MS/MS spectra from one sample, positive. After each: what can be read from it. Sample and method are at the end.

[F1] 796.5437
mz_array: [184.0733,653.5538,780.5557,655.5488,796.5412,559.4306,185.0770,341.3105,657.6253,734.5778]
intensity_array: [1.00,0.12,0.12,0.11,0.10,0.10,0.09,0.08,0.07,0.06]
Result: Ion formula probably C44H79NO9P+. A better scan would help confirm this. It comes off at 608 s.
Annotated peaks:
  796.5412 C44H79NO9P+ (precursor)
  653.5538 C43H73O4+
  559.4306 C35H60O3P+

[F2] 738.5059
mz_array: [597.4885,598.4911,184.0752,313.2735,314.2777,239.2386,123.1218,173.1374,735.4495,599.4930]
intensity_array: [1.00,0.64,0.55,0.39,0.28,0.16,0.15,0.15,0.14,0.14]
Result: Composition C41H73NO8P+; not identified further. It comes off at 721 s.

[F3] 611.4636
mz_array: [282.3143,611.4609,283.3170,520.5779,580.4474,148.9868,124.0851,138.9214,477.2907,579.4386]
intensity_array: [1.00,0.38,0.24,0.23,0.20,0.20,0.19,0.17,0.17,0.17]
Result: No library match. No formula scored well. Neutral losses: CH4O to 579.4386. It comes off at 741 s.

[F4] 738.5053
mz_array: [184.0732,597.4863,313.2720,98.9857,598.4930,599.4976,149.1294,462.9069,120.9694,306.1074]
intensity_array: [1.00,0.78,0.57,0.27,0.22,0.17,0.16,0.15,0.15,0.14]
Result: Composition C41H73NO8P+; not identified further. It comes off at 753 s.

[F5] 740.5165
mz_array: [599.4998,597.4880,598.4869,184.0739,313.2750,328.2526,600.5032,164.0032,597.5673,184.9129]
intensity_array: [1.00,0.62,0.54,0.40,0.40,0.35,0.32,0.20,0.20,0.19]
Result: Ion formula probably C39H76NNaO8P+. This ion alone may not settle the call. It comes off at 796 s.
Annotated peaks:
  599.4998 C37H68NaO4+
  313.2750 C19H37O3+

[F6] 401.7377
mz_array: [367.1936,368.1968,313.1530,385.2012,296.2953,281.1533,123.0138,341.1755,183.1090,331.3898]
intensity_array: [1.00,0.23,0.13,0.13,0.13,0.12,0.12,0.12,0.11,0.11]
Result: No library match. No formula scored well. It comes off at 804 s.

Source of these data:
Species: Mus musculus
Mass spectrometer: maXis
Sample: method: extraction ethanol-water (9:1); C18 positive ESI; extract: ethanol-water (9:1); genotype: specific pathogen free; health: healthy; sex: female
Title: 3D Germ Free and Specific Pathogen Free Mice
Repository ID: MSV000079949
